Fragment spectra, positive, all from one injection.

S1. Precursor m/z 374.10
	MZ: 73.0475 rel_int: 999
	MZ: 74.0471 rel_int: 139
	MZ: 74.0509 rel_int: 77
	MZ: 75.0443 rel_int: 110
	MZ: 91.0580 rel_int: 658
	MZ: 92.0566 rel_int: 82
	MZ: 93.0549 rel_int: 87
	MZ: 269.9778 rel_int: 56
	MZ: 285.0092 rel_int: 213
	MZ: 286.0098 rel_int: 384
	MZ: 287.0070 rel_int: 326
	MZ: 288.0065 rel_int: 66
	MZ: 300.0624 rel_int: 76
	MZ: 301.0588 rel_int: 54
Reads as metal adduct ion. RT = 340 s

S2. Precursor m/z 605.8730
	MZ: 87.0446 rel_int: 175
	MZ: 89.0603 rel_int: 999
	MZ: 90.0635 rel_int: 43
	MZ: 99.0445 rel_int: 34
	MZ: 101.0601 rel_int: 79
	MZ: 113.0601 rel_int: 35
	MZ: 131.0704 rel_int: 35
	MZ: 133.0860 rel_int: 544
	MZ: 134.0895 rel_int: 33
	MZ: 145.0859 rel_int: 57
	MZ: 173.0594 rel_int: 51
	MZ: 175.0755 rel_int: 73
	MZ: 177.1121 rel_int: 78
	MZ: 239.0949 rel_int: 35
Fragments with one fitting formula: 101.0601 C5H9O2+, 89.0603 C4H9O2+, 87.0446 C4H7O2+. Often a marker: 89.0603 (polyethylene glycol unit); isomers are possible. RT = 340 s

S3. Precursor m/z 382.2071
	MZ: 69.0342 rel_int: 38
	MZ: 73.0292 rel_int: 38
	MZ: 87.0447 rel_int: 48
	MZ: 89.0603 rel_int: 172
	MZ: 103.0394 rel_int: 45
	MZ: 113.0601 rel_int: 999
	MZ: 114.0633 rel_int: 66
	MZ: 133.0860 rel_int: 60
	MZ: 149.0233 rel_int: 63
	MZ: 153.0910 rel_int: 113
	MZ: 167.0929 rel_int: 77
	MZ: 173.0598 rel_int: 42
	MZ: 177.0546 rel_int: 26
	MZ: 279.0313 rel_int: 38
Fragments with one fitting formula: 113.0601 C6H9O2+, 89.0603 C4H9O2+. Often a marker: 89.0603 (polyethylene glycol unit); isomers are possible. RT = 347 s

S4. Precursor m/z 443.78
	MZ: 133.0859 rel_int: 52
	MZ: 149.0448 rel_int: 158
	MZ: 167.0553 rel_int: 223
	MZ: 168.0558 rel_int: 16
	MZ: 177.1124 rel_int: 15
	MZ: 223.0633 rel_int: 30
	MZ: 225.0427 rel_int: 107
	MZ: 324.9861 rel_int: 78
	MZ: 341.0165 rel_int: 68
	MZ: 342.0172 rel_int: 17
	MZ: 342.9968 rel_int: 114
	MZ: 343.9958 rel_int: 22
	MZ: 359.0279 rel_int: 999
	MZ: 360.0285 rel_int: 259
Reads as siloxane background ion. RT = 340 s

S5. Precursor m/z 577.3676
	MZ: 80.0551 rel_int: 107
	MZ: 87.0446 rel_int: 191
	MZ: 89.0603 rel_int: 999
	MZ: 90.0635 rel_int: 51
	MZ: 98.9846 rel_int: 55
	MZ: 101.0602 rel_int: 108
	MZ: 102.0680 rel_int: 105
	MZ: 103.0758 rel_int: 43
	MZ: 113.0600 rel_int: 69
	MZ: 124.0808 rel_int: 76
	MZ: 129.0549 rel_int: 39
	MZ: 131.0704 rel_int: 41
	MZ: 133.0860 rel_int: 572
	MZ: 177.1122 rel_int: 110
Fragments with one fitting formula: 113.0600 C6H9O2+, 101.0602 C5H9O2+, 89.0603 C4H9O2+, 87.0446 C4H7O2+. Often a marker: 89.0603 (polyethylene glycol unit); isomers are possible. RT = 346 s

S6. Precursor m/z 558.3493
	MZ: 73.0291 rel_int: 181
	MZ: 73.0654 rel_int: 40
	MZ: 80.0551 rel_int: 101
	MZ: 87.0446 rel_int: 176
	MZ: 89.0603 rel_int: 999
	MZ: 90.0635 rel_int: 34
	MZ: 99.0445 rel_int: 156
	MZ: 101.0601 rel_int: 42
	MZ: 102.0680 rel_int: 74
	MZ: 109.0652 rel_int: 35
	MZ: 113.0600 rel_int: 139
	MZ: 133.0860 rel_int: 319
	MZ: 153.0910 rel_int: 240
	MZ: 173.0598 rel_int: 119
Fragments with one fitting formula: 113.0600 C6H9O2+, 99.0445 C5H7O2+, 89.0603 C4H9O2+, 87.0446 C4H7O2+, 73.0291 C3H5O2+. Often a marker: 89.0603 (polyethylene glycol unit); isomers are possible. RT = 344 s

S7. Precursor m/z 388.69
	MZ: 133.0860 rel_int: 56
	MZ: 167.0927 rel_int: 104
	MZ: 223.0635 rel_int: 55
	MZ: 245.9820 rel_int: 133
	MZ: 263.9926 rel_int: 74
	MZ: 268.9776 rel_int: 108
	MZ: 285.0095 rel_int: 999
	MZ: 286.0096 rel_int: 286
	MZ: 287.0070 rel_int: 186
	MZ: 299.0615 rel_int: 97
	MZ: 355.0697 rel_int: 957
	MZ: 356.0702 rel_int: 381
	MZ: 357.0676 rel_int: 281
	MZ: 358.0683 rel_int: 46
Reads as siloxane background ion. RT = 341 s

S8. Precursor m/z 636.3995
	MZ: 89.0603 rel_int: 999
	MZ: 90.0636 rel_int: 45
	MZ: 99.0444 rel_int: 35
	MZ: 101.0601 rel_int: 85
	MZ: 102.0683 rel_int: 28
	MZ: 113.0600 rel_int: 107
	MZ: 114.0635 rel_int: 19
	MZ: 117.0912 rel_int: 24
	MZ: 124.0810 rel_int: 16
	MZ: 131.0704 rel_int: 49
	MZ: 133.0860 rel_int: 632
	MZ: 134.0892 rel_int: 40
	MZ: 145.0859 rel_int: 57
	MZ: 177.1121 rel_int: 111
Fragments with one fitting formula: 113.0600 C6H9O2+, 101.0601 C5H9O2+, 89.0603 C4H9O2+. Often a marker: 89.0603 (polyethylene glycol unit); isomers are possible. RT = 344 s

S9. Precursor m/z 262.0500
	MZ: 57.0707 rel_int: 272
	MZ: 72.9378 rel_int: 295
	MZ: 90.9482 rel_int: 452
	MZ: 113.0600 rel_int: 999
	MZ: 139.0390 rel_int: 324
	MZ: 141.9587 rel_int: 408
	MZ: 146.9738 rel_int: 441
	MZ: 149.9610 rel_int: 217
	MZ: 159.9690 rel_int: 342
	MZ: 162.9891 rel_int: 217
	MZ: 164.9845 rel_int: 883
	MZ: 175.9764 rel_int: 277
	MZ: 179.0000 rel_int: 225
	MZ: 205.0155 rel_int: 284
Reads as inorganic or metal-containing ion. RT = 338 s

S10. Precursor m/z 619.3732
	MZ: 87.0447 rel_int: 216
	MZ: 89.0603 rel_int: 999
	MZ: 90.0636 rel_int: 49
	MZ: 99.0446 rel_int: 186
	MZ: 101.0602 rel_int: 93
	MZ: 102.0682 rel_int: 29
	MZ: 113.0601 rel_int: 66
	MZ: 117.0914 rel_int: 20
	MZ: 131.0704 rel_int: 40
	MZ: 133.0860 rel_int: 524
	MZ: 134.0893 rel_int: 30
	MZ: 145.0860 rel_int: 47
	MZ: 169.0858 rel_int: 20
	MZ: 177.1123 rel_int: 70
Fragments with one fitting formula: 113.0601 C6H9O2+, 101.0602 C5H9O2+, 99.0446 C5H7O2+, 89.0603 C4H9O2+, 87.0447 C4H7O2+. Often a marker: 89.0603 (polyethylene glycol unit); isomers are possible. RT = 344 s

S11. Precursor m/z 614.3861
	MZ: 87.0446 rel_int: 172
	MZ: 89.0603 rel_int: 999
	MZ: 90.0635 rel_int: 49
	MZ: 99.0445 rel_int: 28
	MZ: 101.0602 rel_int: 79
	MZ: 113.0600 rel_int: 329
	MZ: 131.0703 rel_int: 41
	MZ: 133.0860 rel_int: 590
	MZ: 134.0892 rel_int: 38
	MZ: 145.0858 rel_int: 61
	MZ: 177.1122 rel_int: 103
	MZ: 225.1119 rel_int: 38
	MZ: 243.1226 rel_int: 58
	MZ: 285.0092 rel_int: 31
Fragments with one fitting formula: 113.0600 C6H9O2+, 101.0602 C5H9O2+, 89.0603 C4H9O2+, 87.0446 C4H7O2+. Often a marker: 89.0603 (polyethylene glycol unit); isomers are possible. RT = 340 s

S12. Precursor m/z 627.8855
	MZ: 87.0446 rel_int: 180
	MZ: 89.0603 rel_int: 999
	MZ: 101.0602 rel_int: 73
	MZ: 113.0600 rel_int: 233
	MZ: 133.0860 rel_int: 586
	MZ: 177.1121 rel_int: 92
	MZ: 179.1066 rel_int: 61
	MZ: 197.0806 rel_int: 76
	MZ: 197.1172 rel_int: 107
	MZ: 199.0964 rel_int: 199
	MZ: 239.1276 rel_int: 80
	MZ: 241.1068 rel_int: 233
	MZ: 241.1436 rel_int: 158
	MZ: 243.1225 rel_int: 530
Fragments with one fitting formula: 113.0600 C6H9O2+, 101.0602 C5H9O2+, 89.0603 C4H9O2+, 87.0446 C4H7O2+. Often a marker: 89.0603 (polyethylene glycol unit); isomers are possible. RT = 343 s

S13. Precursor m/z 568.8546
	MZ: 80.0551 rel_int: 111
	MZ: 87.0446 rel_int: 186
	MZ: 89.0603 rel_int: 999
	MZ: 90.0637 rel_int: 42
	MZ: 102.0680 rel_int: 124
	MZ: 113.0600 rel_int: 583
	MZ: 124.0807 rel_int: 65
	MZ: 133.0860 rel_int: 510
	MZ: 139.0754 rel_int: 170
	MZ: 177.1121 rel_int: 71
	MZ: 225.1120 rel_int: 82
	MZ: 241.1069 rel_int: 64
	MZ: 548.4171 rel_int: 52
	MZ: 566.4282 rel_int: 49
Fragments with one fitting formula: 113.0600 C6H9O2+, 89.0603 C4H9O2+, 87.0446 C4H7O2+. Often a marker: 89.0603 (polyethylene glycol unit); isomers are possible. RT = 345 s

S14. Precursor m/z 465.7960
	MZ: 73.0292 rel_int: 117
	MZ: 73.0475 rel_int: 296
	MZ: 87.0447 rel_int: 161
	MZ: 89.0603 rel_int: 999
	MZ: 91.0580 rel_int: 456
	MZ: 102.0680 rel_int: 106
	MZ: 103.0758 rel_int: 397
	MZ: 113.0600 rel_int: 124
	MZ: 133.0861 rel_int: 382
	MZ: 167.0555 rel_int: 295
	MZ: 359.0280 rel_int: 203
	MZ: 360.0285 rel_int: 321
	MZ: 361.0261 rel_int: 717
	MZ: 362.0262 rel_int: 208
Fragments with one fitting formula: 113.0600 C6H9O2+, 103.0758 C5H11O2+, 89.0603 C4H9O2+, 87.0447 C4H7O2+, 73.0292 C3H5O2+. Often a marker: 89.0603 (polyethylene glycol unit); isomers are possible. RT = 345 s

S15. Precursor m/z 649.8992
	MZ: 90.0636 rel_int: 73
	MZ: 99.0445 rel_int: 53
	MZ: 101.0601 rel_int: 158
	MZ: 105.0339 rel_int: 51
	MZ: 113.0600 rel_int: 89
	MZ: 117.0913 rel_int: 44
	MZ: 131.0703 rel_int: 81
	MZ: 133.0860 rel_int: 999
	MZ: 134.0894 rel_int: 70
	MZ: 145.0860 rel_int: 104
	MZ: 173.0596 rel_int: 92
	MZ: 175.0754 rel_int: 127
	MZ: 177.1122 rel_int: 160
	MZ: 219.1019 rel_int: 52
Fragments with one fitting formula: 113.0600 C6H9O2+, 101.0601 C5H9O2+, 99.0445 C5H7O2+. RT = 347 s

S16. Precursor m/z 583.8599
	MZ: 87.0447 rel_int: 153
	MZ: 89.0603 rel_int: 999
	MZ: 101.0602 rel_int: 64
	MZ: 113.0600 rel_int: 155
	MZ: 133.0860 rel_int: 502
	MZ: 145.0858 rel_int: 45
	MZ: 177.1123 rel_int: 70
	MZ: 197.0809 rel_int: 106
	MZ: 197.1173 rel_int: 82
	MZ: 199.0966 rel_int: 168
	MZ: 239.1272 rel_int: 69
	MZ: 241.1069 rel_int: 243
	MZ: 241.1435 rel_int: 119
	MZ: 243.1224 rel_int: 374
Fragments with one fitting formula: 113.0600 C6H9O2+, 101.0602 C5H9O2+, 89.0603 C4H9O2+, 87.0447 C4H7O2+. Often a marker: 89.0603 (polyethylene glycol unit); isomers are possible. RT = 338 s

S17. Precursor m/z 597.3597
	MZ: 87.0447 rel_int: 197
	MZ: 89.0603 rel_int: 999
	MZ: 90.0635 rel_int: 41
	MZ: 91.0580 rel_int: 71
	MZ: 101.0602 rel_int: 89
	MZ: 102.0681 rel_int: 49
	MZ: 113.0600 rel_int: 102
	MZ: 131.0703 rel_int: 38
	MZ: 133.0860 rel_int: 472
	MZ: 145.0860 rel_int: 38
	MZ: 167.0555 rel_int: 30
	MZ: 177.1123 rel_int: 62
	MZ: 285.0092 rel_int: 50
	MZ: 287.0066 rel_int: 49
Fragments with one fitting formula: 113.0600 C6H9O2+, 101.0602 C5H9O2+, 89.0603 C4H9O2+, 87.0447 C4H7O2+. Often a marker: 89.0603 (polyethylene glycol unit); isomers are possible. RT = 342 s

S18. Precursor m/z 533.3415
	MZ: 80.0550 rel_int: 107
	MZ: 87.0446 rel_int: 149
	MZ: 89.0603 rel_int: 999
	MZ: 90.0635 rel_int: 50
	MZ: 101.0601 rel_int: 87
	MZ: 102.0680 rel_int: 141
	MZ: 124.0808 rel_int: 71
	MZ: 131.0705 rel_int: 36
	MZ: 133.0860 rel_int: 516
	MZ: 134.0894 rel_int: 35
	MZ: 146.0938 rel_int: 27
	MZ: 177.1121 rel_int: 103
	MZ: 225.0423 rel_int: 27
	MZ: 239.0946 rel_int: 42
Fragments with one fitting formula: 101.0601 C5H9O2+, 89.0603 C4H9O2+, 87.0446 C4H7O2+. Often a marker: 89.0603 (polyethylene glycol unit); isomers are possible. RT = 338 s

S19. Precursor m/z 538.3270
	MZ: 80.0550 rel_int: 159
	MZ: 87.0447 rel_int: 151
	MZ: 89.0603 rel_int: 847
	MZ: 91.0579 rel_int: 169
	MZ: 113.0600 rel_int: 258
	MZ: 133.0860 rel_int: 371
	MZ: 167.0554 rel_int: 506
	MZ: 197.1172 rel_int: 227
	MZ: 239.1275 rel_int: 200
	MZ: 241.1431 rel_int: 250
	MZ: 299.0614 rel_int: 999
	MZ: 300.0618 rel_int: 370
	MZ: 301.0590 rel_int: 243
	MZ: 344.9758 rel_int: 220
Fragments with one fitting formula: 113.0600 C6H9O2+, 89.0603 C4H9O2+, 87.0447 C4H7O2+. Often a marker: 89.0603 (polyethylene glycol unit); isomers are possible. RT = 343 s

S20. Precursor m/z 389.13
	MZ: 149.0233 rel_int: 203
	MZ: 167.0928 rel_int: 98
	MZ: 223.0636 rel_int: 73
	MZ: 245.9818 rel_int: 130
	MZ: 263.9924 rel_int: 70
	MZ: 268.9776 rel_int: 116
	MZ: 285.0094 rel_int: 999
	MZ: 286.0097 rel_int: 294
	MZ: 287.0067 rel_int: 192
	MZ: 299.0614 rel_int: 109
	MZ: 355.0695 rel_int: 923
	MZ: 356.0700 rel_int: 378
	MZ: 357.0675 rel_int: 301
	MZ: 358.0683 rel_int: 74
Reads as siloxane background ion. RT = 343 s

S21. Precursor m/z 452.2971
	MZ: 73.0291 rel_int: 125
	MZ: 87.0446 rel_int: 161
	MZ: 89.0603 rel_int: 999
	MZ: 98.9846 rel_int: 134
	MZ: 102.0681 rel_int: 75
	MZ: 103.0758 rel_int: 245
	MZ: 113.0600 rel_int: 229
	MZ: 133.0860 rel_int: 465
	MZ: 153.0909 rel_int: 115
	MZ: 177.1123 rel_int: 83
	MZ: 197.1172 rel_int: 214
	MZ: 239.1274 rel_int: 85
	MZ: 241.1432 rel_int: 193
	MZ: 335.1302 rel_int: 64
Fragments with one fitting formula: 113.0600 C6H9O2+, 103.0758 C5H11O2+, 89.0603 C4H9O2+, 87.0446 C4H7O2+, 73.0291 C3H5O2+. Often a marker: 89.0603 (polyethylene glycol unit); isomers are possible. RT = 342 s

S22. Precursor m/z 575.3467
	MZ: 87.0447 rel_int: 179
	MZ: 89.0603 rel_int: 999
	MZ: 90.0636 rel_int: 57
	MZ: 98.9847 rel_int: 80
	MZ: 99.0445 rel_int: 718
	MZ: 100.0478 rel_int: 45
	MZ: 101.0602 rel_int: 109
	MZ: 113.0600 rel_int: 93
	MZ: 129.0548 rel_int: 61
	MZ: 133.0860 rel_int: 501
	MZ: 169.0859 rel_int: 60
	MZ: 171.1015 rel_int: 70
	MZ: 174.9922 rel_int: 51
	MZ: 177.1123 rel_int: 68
Tentatively C=CC(=O)OCCOCCOCCOCCOCCOCCOCCOCCOCCOCCOCCO (C25H48O13, [M+NH4]+). What was isolated is the M+1 isotope of that ion. RT = 339 s

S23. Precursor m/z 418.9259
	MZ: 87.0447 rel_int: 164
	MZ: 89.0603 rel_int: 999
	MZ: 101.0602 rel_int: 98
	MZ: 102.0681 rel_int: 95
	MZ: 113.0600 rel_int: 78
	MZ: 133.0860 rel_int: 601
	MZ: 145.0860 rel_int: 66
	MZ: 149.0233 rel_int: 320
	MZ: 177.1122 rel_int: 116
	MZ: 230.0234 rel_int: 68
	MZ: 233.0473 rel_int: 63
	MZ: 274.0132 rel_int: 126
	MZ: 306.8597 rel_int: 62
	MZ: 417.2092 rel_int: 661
Fragments with one fitting formula: 113.0600 C6H9O2+, 101.0602 C5H9O2+, 89.0603 C4H9O2+, 87.0447 C4H7O2+. Often a marker: 89.0603 (polyethylene glycol unit); isomers are possible. RT = 344 s

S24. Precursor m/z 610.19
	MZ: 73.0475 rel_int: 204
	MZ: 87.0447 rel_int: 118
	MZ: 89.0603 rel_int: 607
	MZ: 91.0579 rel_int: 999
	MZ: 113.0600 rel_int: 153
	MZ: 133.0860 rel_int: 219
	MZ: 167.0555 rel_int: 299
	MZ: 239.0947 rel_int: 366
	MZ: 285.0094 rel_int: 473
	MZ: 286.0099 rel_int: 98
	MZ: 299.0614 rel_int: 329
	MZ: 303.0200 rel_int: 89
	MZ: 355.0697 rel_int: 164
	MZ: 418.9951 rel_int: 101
Reads as siloxane background ion. RT = 341 s

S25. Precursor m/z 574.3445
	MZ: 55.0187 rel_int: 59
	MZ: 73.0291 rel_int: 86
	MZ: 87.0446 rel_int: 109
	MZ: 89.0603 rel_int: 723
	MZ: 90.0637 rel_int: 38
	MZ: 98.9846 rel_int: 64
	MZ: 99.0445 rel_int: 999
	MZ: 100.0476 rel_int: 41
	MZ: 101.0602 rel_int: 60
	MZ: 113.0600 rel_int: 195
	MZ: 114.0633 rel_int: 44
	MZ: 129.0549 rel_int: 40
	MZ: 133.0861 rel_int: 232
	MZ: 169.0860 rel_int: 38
Fragments with one fitting formula: 113.0600 C6H9O2+, 101.0602 C5H9O2+, 99.0445 C5H7O2+, 89.0603 C4H9O2+, 87.0446 C4H7O2+, 73.0291 C3H5O2+. Often a marker: 89.0603 (polyethylene glycol unit); isomers are possible. RT = 340 s

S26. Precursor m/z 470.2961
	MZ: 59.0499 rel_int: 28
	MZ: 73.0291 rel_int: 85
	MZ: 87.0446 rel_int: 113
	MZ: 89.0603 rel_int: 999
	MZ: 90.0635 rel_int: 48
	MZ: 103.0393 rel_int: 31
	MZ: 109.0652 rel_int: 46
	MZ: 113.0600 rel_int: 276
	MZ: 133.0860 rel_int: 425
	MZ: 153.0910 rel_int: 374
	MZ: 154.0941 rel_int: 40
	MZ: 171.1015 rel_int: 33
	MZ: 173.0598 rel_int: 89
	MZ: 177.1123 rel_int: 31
Fragments with one fitting formula: 113.0600 C6H9O2+, 89.0603 C4H9O2+, 87.0446 C4H7O2+, 73.0291 C3H5O2+. Often a marker: 89.0603 (polyethylene glycol unit); isomers are possible. RT = 344 s

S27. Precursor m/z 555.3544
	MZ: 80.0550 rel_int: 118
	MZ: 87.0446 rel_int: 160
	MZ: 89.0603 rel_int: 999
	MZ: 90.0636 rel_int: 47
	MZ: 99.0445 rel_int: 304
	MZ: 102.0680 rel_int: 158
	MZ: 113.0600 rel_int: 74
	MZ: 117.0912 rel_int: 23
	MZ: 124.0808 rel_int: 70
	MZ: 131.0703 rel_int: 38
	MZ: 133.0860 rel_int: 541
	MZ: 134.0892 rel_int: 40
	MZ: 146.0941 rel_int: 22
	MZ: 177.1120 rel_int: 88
Fragments with one fitting formula: 113.0600 C6H9O2+, 99.0445 C5H7O2+, 89.0603 C4H9O2+, 87.0446 C4H7O2+. Often a marker: 89.0603 (polyethylene glycol unit); isomers are possible. RT = 342 s

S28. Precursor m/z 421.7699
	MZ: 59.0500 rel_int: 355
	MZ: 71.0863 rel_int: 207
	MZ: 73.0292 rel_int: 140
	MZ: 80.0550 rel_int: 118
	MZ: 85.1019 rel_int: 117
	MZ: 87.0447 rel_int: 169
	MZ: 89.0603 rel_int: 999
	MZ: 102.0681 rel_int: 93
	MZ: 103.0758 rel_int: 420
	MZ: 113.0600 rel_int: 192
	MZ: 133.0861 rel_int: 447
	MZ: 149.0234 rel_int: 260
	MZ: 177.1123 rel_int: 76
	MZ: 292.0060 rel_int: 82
Fragments with one fitting formula: 133.0861 C6H13O3+, 113.0600 C6H9O2+, 103.0758 C5H11O2+, 89.0603 C4H9O2+, 87.0447 C4H7O2+, 85.1019 C6H13+, 73.0292 C3H5O2+, 71.0863 C5H11+, 59.0500 C3H7O+. Often a marker: 133.0861 (polyethylene glycol unit), 89.0603 (polyethylene glycol unit); isomers are possible. RT = 339 s

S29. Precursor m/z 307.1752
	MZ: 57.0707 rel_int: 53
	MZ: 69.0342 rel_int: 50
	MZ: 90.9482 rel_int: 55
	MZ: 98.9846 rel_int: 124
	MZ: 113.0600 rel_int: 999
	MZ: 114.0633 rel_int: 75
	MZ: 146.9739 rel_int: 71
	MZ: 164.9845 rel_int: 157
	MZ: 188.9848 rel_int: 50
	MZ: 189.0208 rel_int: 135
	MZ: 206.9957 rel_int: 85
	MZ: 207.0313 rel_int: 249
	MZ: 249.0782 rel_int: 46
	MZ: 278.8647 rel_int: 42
Fragments with one fitting formula: 113.0600 C6H9O2+, 57.0707 C4H9+. RT = 344 s

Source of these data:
Organism or sample type: Theonella swinhoei
Acquired on: Q Exactive
Preparation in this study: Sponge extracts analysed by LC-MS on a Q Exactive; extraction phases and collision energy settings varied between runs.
Title: Theonella swinhoei (white chemotype)
